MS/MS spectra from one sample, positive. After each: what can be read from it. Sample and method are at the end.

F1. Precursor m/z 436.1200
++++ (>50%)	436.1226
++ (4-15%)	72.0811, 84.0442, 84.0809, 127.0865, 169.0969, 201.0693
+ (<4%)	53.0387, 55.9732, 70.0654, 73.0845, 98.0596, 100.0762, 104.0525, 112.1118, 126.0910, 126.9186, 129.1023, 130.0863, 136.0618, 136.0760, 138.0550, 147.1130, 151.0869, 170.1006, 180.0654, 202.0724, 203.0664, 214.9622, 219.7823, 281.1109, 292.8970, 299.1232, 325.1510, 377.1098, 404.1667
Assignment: Small ions: 151.0869 C8H11N2O+, 147.1130 C6H15N2O2+, 138.0550 C7H8NO2+, 136.0760 C8H10NO+, 136.0618 C5H6N5+, 130.0863 C6H12NO2+, 129.1023 C6H13N2O+, 127.0865 C6H11N2O+, 112.1118 C7H14N+, 100.0762 C5H10NO+, 84.0809 C5H10N+, 84.0442 C4H6NO+, 72.0811 C4H10N+, 70.0654 C4H8N+, 53.0387 C4H5+. Possible markers: 84.0809 (lysine or pipecolate immonium), 84.0442 (glutamate or glutamine fragment), 70.0654 (proline immonium). Ranked ion formulas (unconfirmed): C16H26N3O7S2+ 0.46. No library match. Observed at 0.3 min.

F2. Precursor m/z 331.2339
++++ (>50%)	84.0808 [C5H10N+], 86.0965 [C5H12N+], 129.1022 [C6H13N2O+], 130.0862 [C6H12NO2+], 147.1128 [C6H15N2O2+], 157.1336 [C8H17N2O+], 331.2338 [C15H31N4O4+ (precursor)]
+++ (15-50%)	70.0654 [C4H8N+], 72.0811 [C4H10N+], 147.0764 [C5H11N2O3+], 152.0707 [C8H10NO2+]
++ (4-15%)	84.0447 [C4H6NO+], 101.1073 [C5H13N2+], 110.0717 [C5H8N3+], 116.0706 [C5H10NO2+], 130.0501 [C5H8NO3+], 136.0619, 157.0975 [C7H13N2O2+], 162.0761 [C6H12NO4+], 170.0806 [C8H12NO3+], 171.1495 [C9H19N2O+], 172.9528, 185.1281 [C9H17N2O2+], 186.9678, 218.1496 [C9H20N3O3+], 228.9787, 250.9564, 260.1976 [C12H26N3O3+ (C3H5NO lost)], 268.9674
Assignment: Tentatively alanylisoleucyllysine, CCC(C)C(NC(=O)C(C)N)C(=O)NC(CCCCN)C(=O)O or a related isomer (C15H30N4O4, [M+H]+). Class: Polypeptides. Estimated probability 0.51. Observed at 0.3 min.
Ranked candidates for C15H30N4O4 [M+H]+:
- alanylisoleucyllysine, CCC(C)C(NC(=O)C(C)N)C(=O)NC(CCCCN)C(=O)O: 8%
- alanylleucyllysine, CC(C)CC(NC(=O)C(C)N)C(=O)NC(CCCCN)C(=O)O: 6%
- not listed: 86%

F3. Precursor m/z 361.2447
++++ (>50%)	84.0809 [C5H10N+], 86.0965 [C5H12N+], 129.1021 [C6H13N2O+], 130.0863 [C6H12NO2+], 147.1128 [C6H15N2O2+], 187.1441 [C9H19N2O2+]
+++ (15-50%)	70.0655 [C4H8N+], 72.0811 [C4H10N+], 101.0710 [C4H9N2O+], 136.0619, 361.2457 [C16H33N4O5+ (precursor)]
++ (4-15%)	56.0499 [C3H6N+], 74.0604 [C3H8NO+], 84.0445 [C4H6NO+], 110.0712 [C5H8N3+], 116.0705 [C5H10NO2+], 130.0500 [C5H8NO3+], 131.0898, 133.0610 [C4H9N2O3+], 142.1222 [C8H16NO+], 143.1173 [C7H15N2O+], 147.0763 [C5H11N2O3+], 148.1167, 186.1240 [C8H16N3O2+], 187.1080 [C8H15N2O3+], 200.1398 [C9H18N3O2+], 201.1233 [C9H17N2O3+], 215.1387 [C10H19N2O3+], 248.1606 [C10H22N3O4+]
Assignment: Likely formula C16H32N4O5 ([M+H]+, ion C16H33N4O5+). Class: Polypeptides. Estimated probability 0.97. Observed at 0.3 min.
Ranked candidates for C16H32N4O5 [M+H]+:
- threonylisoleucyllysine, CCC(C)C(NC(=O)C(N)C(C)O)C(=O)NC(CCCCN)C(=O)O: 18%
- threonylleucyllysine, CC(C)CC(NC(=O)C(N)C(C)O)C(=O)NC(CCCCN)C(=O)O: 5%
- not listed: 77%

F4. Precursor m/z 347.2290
++++ (>50%)	84.0808 [C5H10N+], 129.1022 [C6H13N2O+], 130.0863 [C6H12NO2+], 147.1127 [C6H15N2O2+], 173.1284 [C8H17N2O2+]
+++ (15-50%)	72.0810 [C4H10N+], 86.0965 [C5H12N+], 136.0620, 187.1439 [C9H19N2O2+], 347.2307 [C15H31N4O5+ (precursor)]
++ (4-15%)	60.0448 [C2H6NO+], 70.0654 [C4H8N+], 74.0602 [C3H8NO+], 84.0445 [C4H6NO+], 87.0554 [C3H7N2O+], 100.0755 [C5H10NO+], 101.0710 [C4H9N2O+], 102.0550 [C4H8NO2+], 128.0704 [C6H10NO2+], 128.1071 [C7H14NO+], 130.0496 [C5H8NO3+], 138.0548 [C7H8NO2+], 147.0762 [C5H11N2O3+], 148.0601 [C5H10NO4+], 171.1490 [C9H19N2O+], 173.0920 [C7H13N2O3+], 201.1235 [C9H17N2O3+], 215.1397 [C10H19N2O3+], 235.0924, 329.1811
Assignment: Tentatively serylisoleucyllysine, CCC(C)C(NC(=O)C(N)CO)C(=O)NC(CCCCN)C(=O)O or a related isomer (C15H30N4O5, [M+H]+). Class: Polypeptides. Estimated probability 0.52. Observed at 0.3 min.
Ranked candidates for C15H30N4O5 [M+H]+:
- isoleucylseryllysine, CCC(C)C(N)C(=O)NC(CO)C(=O)NC(CCCCN)C(=O)O: 13%
- Leu-Ser-Lys, CC(C)CC(N)C(=O)NC(CO)C(=O)NC(CCCCN)C(=O)O: 9%
- serylisoleucyllysine, CCC(C)C(NC(=O)C(N)CO)C(=O)NC(CCCCN)C(=O)O: 6%
- serylleucyllysine, CC(C)CC(NC(=O)C(N)CO)C(=O)NC(CCCCN)C(=O)O: 5%
- not listed: 67%

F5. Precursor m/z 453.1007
++++ (>50%)	72.0810 [C4H10N+], 453.1012 [C10H28N2NaO12P2+ (precursor)]
+++ (15-50%)	84.0809 [C5H10N+], 169.0970 [C8H13N2O2+], 201.0695, 323.1584, 435.1728
++ (4-15%)	58.0656 [C3H8N+], 70.0656 [C4H8N+], 73.0843, 75.0917 [C3H11N2+], 110.0603 [C6H8NO+], 110.0711, 112.1123 [C7H14N+], 113.1517, 127.0867 [C6H11N2O+], 128.0706 [C6H10NO2+], 129.1390 [C7H17N2+], 130.0863 [C6H12NO2+], 147.1120 [C6H15N2O2+], 159.0650, 172.1693 [C10H22NO+], 184.1447, 214.9645, 222.8957, 240.1712, 258.2020, 290.8665, 306.1278, 308.8772, 323.9657, 325.1473, 381.1248, 389.3856
+ (<4%)	52.9961
Assignment: [2M+Na]+ of C5H14NO6P; best candidate, uncertain: glycerol-3-phosphoethanolamine, NCCOP(=O)(O)OCC(O)CO. Another ion of the same compound would help confirm this. Estimated probability 0.69. Observed at 0.3 min.

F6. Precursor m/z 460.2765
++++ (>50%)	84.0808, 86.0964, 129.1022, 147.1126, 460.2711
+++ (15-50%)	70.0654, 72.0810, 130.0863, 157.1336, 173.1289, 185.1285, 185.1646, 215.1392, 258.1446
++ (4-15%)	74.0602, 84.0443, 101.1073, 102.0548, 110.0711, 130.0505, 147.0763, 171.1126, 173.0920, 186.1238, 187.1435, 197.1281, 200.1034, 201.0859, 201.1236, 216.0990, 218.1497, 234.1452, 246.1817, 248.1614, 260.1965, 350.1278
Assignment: Small ions: 173.0920 C7H13N2O3+, 157.1336 C8H17N2O+, 147.1126 C6H15N2O2+, 147.0763 C5H11N2O3+, 130.0863 C6H12NO2+, 129.1022 C6H13N2O+, 102.0548 C4H8NO2+, 86.0964 C5H12N+, 84.0808 C5H10N+, 72.0810 C4H10N+, 70.0654 C4H8N+. Possible markers: 86.0964 (leucine or isoleucine immonium), 84.0808 (lysine or pipecolate immonium), 70.0654 (proline immonium). Ranked ion formulas (unconfirmed): C20H38N5O7+ 0.18. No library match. Observed at 0.4 min.

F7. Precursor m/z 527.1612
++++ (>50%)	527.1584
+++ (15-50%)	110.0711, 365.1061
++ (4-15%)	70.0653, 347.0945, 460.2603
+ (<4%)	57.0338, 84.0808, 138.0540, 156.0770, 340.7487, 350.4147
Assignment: Small ions: 110.0711 C5H8N3+, 84.0808 C5H10N+, 70.0653 C4H8N+, 57.0338 C3H5O+. Possible markers: 110.0711 (histidine immonium). Formula: undetermined. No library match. Observed at 0.3 min.

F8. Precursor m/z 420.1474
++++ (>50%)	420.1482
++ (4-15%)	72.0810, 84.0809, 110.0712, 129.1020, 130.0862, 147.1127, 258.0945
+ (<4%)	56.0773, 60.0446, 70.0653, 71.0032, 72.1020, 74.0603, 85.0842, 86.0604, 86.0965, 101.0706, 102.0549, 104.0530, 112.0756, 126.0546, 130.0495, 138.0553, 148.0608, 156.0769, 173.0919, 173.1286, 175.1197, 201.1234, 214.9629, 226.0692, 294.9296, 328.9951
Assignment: Precursor loses C6H10O5 to 258.0945. Small ions: 173.1286 C8H17N2O2+, 173.0919 C7H13N2O3+, 156.0769 C6H10N3O2+, 147.1127 C6H15N2O2+, 138.0553 C7H8NO2+, 130.0862 C6H12NO2+, 130.0495 C5H8NO3+, 112.0756 C6H10NO+, 110.0712 C5H8N3+, 102.0549 C4H8NO2+, 101.0706 C4H9N2O+, 86.0965 C5H12N+, 86.0604 C4H8NO+, 84.0809 C5H10N+, 74.0603 C3H8NO+, 72.0810 C4H10N+, 70.0653 C4H8N+, 60.0446 C2H6NO+. Possible markers: 110.0712 (histidine immonium), 86.0965 (leucine or isoleucine immonium), 84.0809 (lysine or pipecolate immonium). Formula: undetermined. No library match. Observed at 0.3 min.

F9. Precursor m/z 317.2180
++++ (>50%)	72.0810 [C4H10N+], 84.0809 [C5H10N+], 86.0965 [C5H12N+], 129.1022 [C6H13N2O+], 130.0863 [C6H12NO2+], 143.1179 [C7H15N2O+], 147.1128 [C6H15N2O2+], 214.9629, 317.2196 [C14H29N4O4+ (precursor)]
+++ (15-50%)	70.0654 [C4H8N+], 154.9416, 157.1338 [C8H17N2O+], 171.1129 [C8H15N2O2+], 172.9522, 196.9519, 204.1341 [C8H18N3O3+]
++ (4-15%)	75.0556 [C2H7N2O+], 84.0444 [C4H6NO+], 100.0757 [C5H10NO+], 101.1073 [C5H13N2+], 102.0552 [C4H8NO2+], 110.0714 [C5H8N3+], 130.0497 [C5H8NO3+], 133.0609 [C4H9N2O3+], 136.9314, 147.0764 [C5H11N2O3+], 158.0921 [C6H12N3O2+], 185.1287 [C9H17N2O2+], 190.9622, 201.1229 [C9H17N2O3+], 232.9729, 236.9410, 254.9508, 256.9720, 272.1240, 274.9834
Assignment: Tentatively isoleucylglycyllysine, CCC(C)C(N)C(=O)NCC(=O)NC(CCCCN)C(=O)O or a related isomer (C14H28N4O4, [M+H]+). Class: Polypeptides. Estimated probability 0.51. Observed at 0.3 min.
Ranked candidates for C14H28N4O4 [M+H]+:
- leucylglycyllysine, CC(C)CC(N)C(=O)NCC(=O)NC(CCCCN)C(=O)O: 9%
- isoleucylglycyllysine, CCC(C)C(N)C(=O)NCC(=O)NC(CCCCN)C(=O)O: 7%
- glycylisoleucyllysine, CCC(C)C(NC(=O)CN)C(=O)NC(CCCCN)C(=O)O: 4%
- not listed: 80%

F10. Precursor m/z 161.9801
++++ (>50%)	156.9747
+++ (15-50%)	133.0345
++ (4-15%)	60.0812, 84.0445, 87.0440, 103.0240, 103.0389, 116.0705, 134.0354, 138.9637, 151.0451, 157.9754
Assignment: Formula: undetermined. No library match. Observed at 0.3 min.

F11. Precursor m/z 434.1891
++++ (>50%)	434.1889 [C17H32N5O4S2+ (precursor)]
+++ (15-50%)	72.0810 [C4H10N+], 127.0865 [C6H11N2O+], 169.0971 [C8H13N2O2+], 201.0692
++ (4-15%)	70.0654 [C4H8N+], 84.0808 [C5H10N+], 112.0393 [C5H6NO2+], 112.1122 [C7H14N+], 129.1022 [C6H13N2O+], 235.0572, 240.1702 [C12H22N3O2+], 257.1968 [C12H25N4O2+], 306.1300 [C12H24N3O2S2+], 323.1566 [C12H27N4O2S2+], 392.1780 [C15H30N5O3S2+ (C2H2O lost)], 416.1783 [C17H30N5O3S2+ (H2O lost)]
+ (<4%)	58.0655 [C3H8N+], 86.0965 [C5H12N+], 101.1073 [C5H13N2+], 110.0964 [C7H12N+], 129.1385 [C7H17N2+], 146.0269 [C5H8NO2S+], 147.1126 [C6H15N2O2+], 151.0863 [C8H11N2O+], 159.0587 [C6H11N2OS+], 183.1127 [C9H15N2O2+], 198.1601 [C10H20N3O+], 215.0852, 266.0987 [C9H20N3O2S2+], 272.1424 [C12H22N3O2S+], 289.1683 [C12H25N4O2S+], 304.1149 [C12H22N3O2S2+], 374.1675 [C15H28N5O2S2+ (C2H4O2 lost)], 375.1497, 417.1613 [C17H29N4O4S2+ (NH3 lost)]
Assignment: Likely formula C17H31N5O4S2 ([M+H]+, ion C17H32N5O4S2+). Class: Carboxylic acids and derivatives. Estimated probability 0.87. Observed at 0.3 min.

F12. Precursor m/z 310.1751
++++ (>50%)	70.0654 [C4H8N+], 84.0809 [C5H10N+], 136.0756 [C8H10NO+], 213.1234 [C10H17N2O3+ (C5H7NO lost)], 310.1751 [C15H24N3O4+ (precursor)]
+++ (15-50%)	84.0444 [C4H6NO+], 86.0964 [C5H12N+], 98.0600 [C5H8NO+], 102.0913 [C5H12NO+], 116.0706 [C5H10NO2+], 126.0548 [C6H8NO2+], 129.1021 [C6H13N2O+], 130.0862 [C6H12NO2+], 147.1126 [C6H15N2O2+], 150.0547 [C8H8NO2+], 195.1122 [C10H15N2O2+], 292.1316
++ (4-15%)	56.0500 [C3H6N+], 72.0810 [C4H10N+], 74.0603 [C3H8NO+], 83.0605 [C4H7N2+], 110.0712 [C5H8N3+], 119.0494 [C8H7O+], 122.0709 [C6H8N3+], 128.0706 [C6H10NO2+], 130.0499 [C5H8NO3+], 165.0549 [C9H9O3+], 181.0970 [C9H13N2O2+], 182.0813 [C9H12NO3+], 213.0004, 225.1241 [C11H17N2O3+ (C4H7NO lost)], 247.1080 [C13H15N2O3+ (C2H9NO lost)], 265.1543 [C14H21N2O3+ (CH3NO lost)], 293.1136
Assignment: Likely Pro-Pro-Pro, O=C(O)C1CCCN1C(=O)C1CCCN1C(=O)C1CCCN1 or a close isomer (C15H23N3O4, [M+H]+). Class: Polypeptides. Estimated probability 0.70. Observed at 0.4 min.
Ranked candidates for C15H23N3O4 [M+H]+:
- Pro-Pro-Pro, O=C(O)C1CCCN1C(=O)C1CCCN1C(=O)C1CCCN1: 70%
- not listed: 30%

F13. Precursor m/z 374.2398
++++ (>50%)	84.0809 [C5H10N+], 86.0965 [C5H12N+], 129.1022 [C6H13N2O+], 130.0863 [C6H12NO2+], 147.1127 [C6H15N2O2+]
+++ (15-50%)	70.0655 [C4H8N+], 72.0810 [C4H10N+], 183.1130 [C9H15N2O2+], 200.1394 [C9H18N3O2+], 201.1236 [C9H17N2O3+], 357.2137 [C16H29N4O5+ (NH3 lost)], 374.2409 [C16H32N5O5+ (precursor)]
++ (4-15%)	84.0444 [C4H6NO+], 87.0999, 101.1073 [C5H13N2+], 110.0713 [C5H8N3+], 130.0497 [C5H8NO3+], 133.0605 [C4H9N2O3+], 141.1023 [C7H13N2O+], 143.1178 [C7H15N2O+], 147.0767 [C5H11N2O3+], 148.1164, 155.1178 [C8H15N2O+], 175.1188 [C6H15N4O2+], 182.1287 [C9H16N3O+], 199.1804 [C11H23N2O+], 204.1347 [C8H18N3O3+], 212.0919 [C10H14NO4+], 228.1339 [C10H18N3O3+], 246.1124, 260.1969 [C12H26N3O3+]
Assignment: Tentatively asparagylleucyllysine, CC(C)CC(NC(=O)C(N)CC(N)=O)C(=O)NC(CCCCN)C(=O)O or a related isomer (C16H31N5O5, [M+H]+). Class: Polypeptides. Estimated probability 0.51. Observed at 0.3 min.
Ranked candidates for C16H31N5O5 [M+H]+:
- asparagylleucyllysine, CC(C)CC(NC(=O)C(N)CC(N)=O)C(=O)NC(CCCCN)C(=O)O: 21%
- asparagylisoleucyllysine, CCC(C)C(NC(=O)C(N)CC(N)=O)C(=O)NC(CCCCN)C(=O)O: 7%
- not listed: 72%

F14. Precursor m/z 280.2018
++++ (>50%)	280.2014 [C15H26N3O2+ (precursor)]
+++ (15-50%)	84.0809 [C5H10N+], 86.0965 [C5H12N+], 104.1071 [C5H14NO+], 120.0809 [C8H10N+], 130.0863 [C6H12NO2+], 151.1230 [C9H15N2+], 221.0185, 235.1805 [C14H23N2O+ (CH3NO lost)]
++ (4-15%)	70.0652 [C4H8N+], 72.0809 [C4H10N+], 84.0442 [C4H6NO+], 88.0393 [C3H6NO2+], 104.0525, 136.0757 [C8H10NO+], 147.1123 [C6H15N2O2+], 152.0704 [C8H10NO2+], 186.0760, 234.0795, 236.0891, 262.1270, 262.1903 [C15H24N3O+ (H2O lost)]
+ (<4%)	56.0498 [C3H6N+], 61.0110, 110.0713 [C5H8N3+], 112.0757 [C6H10NO+], 128.0705 [C6H10NO2+], 129.1021 [C6H13N2O+], 130.0498, 133.0315, 133.0604, 134.0600 [C8H8NO+], 186.9674, 219.1851 [C14H23N2+ (CH3NO2 lost)], 220.1078, 244.1186
Assignment: Best ion formula, uncertain: C15H26N3O2+. Estimated probability 0.61. Observed at 0.4 min.

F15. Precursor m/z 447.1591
++++ (>50%)	447.1584 [C16H28N2NaO11+ (precursor)]
+++ (15-50%)	72.0810 [C4H10N+], 84.0809 [C5H10N+], 86.0965 [C5H12N+], 129.1023 [C6H13N2O+], 130.0862 [C6H12NO2+], 147.1125 [C6H15N2O2+], 226.0692 [C8H13NNaO5+], 244.0794 [C8H15NNaO6+], 346.1102 [C12H21NNaO9+], 429.1474 [C16H26N2NaO10+ (H2O lost)]
++ (4-15%)	70.0653 [C4H8N+], 110.0711, 143.1182 [C7H15N2O+], 201.1231 [C9H17N2O3+]
+ (<4%)	57.9487, 72.9240, 74.0602 [C3H8NO+], 81.0333 [C5H5O+], 84.0443 [C4H6NO+], 97.0288 [C5H5O2+], 102.0546 [C4H8NO2+], 112.0504, 116.0706 [C5H10NO2+], 136.0774, 173.1291, 175.1188, 218.1494, 278.8122, 422.9971, 429.1990
Assignment: Likely formula C16H28N2O11 ([M+Na]+, ion C16H28N2NaO11+). Class: Organooxygen compounds. This scan alone may not settle the call. Estimated probability 0.86. Observed at 0.3 min.
Ranked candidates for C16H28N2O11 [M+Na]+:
- NAGOS-2, CC(=O)NC1C(O)OC(CO)C(OC2OC(CO)C(O)C(O)C2NC(C)=O)C1O: 39%
- CC(=O)NC1C(O)OC(COC2OC(CO)C(O)C(O)C2NC(C)=O)C(O)C1O: 8%
- GlcpNAc-(1->3)-GalpNAc, CC(=O)NC1C(OC2C(O)C(CO)OC(O)C2NC(C)=O)OC(CO)C(O)C1O: 5%
- N-Acetylgalactosaminyl-1-4-N-acetylglucosamine, CC(=O)NC(C=O)C(O)C(OC1OC(CO)C(O)C(O)C1NC(C)=O)C(O)CO: 5%
- CC(=O)NC1C(O)OC(CO)C(OC2C(CO)OC(O)C(NC(C)=O)C2O)C1O: 4%
- not listed: 39%

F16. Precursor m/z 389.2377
++++ (>50%)	84.0809 [C5H10N+], 86.0965 [C5H12N+], 129.1021 [C6H13N2O+], 130.0863 [C6H12NO2+], 147.1128 [C6H15N2O2+]
+++ (15-50%)	72.0810 [C4H10N+], 84.0444 [C4H6NO+], 102.0549 [C4H8NO2+], 110.0712 [C5H8N3+], 129.0657 [C5H9N2O2+], 147.0766 [C5H11N2O3+], 196.1442 [C10H18N3O+], 197.1285 [C10H17N2O2+], 215.1391 [C10H19N2O3+], 371.2292 [C17H31N4O5+ (H2O lost)]
++ (4-15%)	70.0655 [C4H8N+], 83.0605 [C4H7N2+], 116.0706 [C5H10NO2+], 130.0502 [C5H8NO3+], 131.1179 [C6H15N2O+], 143.1181 [C7H15N2O+], 148.0602 [C5H10NO4+], 171.1124 [C8H15N2O2+], 175.1192 [C6H15N4O2+], 204.1340 [C8H18N3O3+], 214.1550 [C10H20N3O2+], 242.1496 [C11H20N3O3+], 243.1351, 258.1445 [C11H20N3O4+], 260.1963 [C12H26N3O3+], 372.2299
Assignment: Tentatively glutamylleucyllysine, CC(C)CC(NC(=O)C(N)CCC(=O)O)C(=O)NC(CCCCN)C(=O)O or a related isomer (C17H32N4O6, [M+H]+). Class: Polypeptides. Estimated probability 0.52. Observed at 0.4 min.
Ranked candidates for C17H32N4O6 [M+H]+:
- glutamylleucyllysine, CC(C)CC(NC(=O)C(N)CCC(=O)O)C(=O)NC(CCCCN)C(=O)O: 21%
- leucylglutamyllysine, CC(C)CC(N)C(=O)NC(CCC(=O)O)C(=O)NC(CCCCN)C(=O)O: 9%
- glutamylisoleucyllysine, CCC(C)C(NC(=O)C(N)CCC(=O)O)C(=O)NC(CCCCN)C(=O)O: 6%
- IEK, CCC(C)C(N)C(=O)NC(CCC(=O)O)C(=O)NC(CCCCN)C(=O)O: 4%
- not listed: 60%

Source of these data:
Source: Mus musculus
Instrument: Q Exactive
Extract: methanol-water (1:1)
Method: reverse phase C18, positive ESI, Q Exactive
Study: ABX 3D Mouse Plates 1-16
Keywords: 3DMouse
Accession: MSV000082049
